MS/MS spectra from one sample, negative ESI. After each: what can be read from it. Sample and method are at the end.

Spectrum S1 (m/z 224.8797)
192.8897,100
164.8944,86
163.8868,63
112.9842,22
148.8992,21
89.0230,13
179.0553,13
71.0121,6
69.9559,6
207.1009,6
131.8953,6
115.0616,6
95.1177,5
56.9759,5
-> Reads as inorganic or metal-containing ion. The spectrum may be mixed. Retention time: 19.3 min. Collision energy 21.5.

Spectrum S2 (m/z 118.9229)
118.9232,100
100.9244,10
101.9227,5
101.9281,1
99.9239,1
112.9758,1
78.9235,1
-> Reads as inorganic or metal-containing ion. The spectrum may be mixed. Retention time: 19.3 min. Collision energy 21.5.

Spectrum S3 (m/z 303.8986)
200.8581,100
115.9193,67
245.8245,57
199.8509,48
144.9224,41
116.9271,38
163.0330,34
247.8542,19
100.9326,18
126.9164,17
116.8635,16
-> Reads as inorganic or metal-containing ion. Retention time: 19.3 min. Collision energy 21.5.

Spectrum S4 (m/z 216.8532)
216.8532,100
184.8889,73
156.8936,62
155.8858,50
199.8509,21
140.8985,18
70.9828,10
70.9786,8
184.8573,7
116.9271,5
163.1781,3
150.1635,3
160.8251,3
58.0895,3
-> Reads as inorganic or metal-containing ion. The spectrum may be mixed. Retention time: 19.3 min. Collision energy 21.5.

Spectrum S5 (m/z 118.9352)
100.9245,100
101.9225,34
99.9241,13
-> Reads as inorganic or metal-containing ion. A better scan would help confirm this. The spectrum may be mixed. Retention time: 19.3 min. Collision energy 21.5.

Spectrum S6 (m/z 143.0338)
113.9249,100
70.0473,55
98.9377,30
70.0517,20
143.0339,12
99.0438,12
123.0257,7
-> Reads as inorganic or metal-containing ion. A better scan would help confirm this. The spectrum may be mixed. Retention time: 19.3 min. Collision energy 21.5.

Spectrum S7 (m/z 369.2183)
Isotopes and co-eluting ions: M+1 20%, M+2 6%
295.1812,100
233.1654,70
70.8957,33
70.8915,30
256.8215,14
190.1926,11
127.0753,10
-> Ion formula probably C22H29N2O3-. A better scan would help confirm this. Retention time: 19.3 min. Collision energy 21.5.
Peaks: m/z 295.1812 C19H23N2O- loss of C3H6O2 | m/z 233.1654 C14H21N2O-

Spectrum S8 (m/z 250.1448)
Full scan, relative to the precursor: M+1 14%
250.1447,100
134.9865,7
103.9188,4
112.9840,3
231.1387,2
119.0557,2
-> Reads as inorganic or metal-containing ion. A better scan would help confirm this. Retention time: 19.3 min. Collision energy 21.5.

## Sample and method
Species: Solanum lycopersicum
Instrument: Thermo Q Exactive Plus Orbitrap
Study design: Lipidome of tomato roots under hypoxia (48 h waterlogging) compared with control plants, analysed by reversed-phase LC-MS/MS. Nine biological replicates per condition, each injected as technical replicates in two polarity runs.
Method: C30 reversed phase, negative mode
Treatment: control (no waterlogging)
Strain: Moneymaker
Material: roots
Extract: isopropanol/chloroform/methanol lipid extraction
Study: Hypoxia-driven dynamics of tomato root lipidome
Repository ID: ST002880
